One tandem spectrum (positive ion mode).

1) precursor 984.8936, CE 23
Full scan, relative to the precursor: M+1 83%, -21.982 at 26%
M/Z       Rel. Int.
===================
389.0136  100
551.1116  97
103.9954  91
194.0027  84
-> Best ion formula, uncertain: C63H118NO6+. This scan alone may not settle the call. Some main peaks are unassigned, so the spectrum may be mixed. It comes off at 1058 s.

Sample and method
Species: Homo sapiens
Instrument: Thermo Orbitrap Exploris 240
Preparation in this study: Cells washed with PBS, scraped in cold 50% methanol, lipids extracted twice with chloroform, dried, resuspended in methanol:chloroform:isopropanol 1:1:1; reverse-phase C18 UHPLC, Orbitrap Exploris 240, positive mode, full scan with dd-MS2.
Time: 72 hours post infection
Material: cultured fibroblast cells
Treatment: HCMV infection (TB40/E-GFP)
Strain: HFF-hTERT fibroblasts
This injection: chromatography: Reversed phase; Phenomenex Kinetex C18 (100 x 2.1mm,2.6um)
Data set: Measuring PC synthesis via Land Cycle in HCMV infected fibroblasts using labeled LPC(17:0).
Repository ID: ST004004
